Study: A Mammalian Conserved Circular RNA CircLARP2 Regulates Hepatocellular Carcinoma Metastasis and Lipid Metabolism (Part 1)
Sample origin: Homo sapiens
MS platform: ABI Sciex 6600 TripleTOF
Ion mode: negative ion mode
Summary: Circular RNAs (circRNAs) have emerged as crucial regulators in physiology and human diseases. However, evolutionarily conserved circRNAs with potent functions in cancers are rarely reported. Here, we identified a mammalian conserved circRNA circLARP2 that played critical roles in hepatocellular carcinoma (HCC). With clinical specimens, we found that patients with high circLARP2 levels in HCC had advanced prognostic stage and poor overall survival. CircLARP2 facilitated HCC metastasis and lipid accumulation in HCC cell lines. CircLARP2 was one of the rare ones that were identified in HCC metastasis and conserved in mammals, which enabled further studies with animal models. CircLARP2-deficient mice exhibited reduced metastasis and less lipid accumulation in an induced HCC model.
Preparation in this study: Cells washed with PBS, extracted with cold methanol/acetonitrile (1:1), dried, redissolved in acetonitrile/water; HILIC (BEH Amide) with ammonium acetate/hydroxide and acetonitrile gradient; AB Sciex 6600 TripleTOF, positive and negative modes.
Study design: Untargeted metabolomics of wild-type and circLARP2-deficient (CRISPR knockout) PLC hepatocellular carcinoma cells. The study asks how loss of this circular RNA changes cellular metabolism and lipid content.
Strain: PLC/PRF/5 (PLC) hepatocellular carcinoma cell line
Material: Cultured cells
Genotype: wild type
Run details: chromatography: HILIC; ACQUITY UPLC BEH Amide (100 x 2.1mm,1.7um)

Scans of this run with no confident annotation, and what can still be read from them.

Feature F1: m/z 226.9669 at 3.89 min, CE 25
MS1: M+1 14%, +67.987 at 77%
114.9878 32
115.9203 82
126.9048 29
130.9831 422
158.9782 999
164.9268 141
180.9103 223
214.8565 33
Reads as inorganic or metal-containing ion.

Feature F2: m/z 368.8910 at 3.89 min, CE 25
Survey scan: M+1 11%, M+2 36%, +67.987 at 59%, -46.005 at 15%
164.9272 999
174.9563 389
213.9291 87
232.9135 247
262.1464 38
Reads as inorganic or metal-containing ion.

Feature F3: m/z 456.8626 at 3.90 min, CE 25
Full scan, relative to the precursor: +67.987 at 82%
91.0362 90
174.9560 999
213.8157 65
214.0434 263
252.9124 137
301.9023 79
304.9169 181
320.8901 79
Reads as inorganic or metal-containing ion.

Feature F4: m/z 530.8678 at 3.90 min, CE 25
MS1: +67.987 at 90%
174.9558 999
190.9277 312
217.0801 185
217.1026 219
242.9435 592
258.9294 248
Reads as inorganic or metal-containing ion.

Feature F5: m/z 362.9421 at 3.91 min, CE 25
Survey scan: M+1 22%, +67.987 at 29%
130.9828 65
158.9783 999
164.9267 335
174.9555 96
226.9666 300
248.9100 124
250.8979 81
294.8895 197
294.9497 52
Reads as inorganic or metal-containing ion.

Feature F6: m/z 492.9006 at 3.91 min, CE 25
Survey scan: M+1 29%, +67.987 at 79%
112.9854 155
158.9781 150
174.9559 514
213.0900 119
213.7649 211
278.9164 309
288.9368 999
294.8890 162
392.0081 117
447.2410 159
Reads as inorganic or metal-containing ion.

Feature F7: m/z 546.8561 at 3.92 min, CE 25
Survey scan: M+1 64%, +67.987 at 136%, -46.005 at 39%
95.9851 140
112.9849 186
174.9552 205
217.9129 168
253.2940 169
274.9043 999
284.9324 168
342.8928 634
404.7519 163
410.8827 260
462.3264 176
Reads as inorganic or metal-containing ion.

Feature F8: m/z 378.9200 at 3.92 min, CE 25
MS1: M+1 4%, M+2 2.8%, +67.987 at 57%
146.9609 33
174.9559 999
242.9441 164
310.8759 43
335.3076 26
Reads as inorganic or metal-containing ion.

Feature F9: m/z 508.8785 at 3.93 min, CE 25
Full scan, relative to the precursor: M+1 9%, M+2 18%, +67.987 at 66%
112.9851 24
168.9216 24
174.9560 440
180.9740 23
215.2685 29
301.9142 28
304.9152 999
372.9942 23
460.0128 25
Reads as inorganic or metal-containing ion. This scan alone may not settle the call.

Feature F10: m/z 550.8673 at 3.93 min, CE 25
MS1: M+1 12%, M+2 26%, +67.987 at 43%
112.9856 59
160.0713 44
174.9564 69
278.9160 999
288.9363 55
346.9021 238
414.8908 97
Reads as inorganic or metal-containing ion.

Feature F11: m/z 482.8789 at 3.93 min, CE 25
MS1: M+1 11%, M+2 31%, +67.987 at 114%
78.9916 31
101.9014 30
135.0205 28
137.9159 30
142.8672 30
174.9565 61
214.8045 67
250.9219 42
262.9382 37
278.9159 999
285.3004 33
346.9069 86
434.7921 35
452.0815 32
Reads as inorganic or metal-containing ion.

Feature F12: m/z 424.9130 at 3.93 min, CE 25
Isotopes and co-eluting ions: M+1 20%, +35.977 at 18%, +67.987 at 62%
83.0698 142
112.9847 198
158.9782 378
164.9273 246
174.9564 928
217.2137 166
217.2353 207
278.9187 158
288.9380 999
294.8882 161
Reads as inorganic or metal-containing ion.

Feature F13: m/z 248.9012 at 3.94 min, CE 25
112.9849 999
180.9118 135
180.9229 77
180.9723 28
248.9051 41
Reads as inorganic or metal-containing ion. The spectrum may be mixed.

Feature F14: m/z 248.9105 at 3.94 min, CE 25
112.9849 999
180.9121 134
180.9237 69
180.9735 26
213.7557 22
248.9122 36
Reads as inorganic or metal-containing ion. The spectrum may be mixed.

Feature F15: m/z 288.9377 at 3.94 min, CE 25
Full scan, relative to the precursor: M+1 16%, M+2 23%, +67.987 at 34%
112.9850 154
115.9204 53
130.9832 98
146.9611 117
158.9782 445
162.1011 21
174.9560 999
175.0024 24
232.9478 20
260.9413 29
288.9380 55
Reads as inorganic or metal-containing ion.
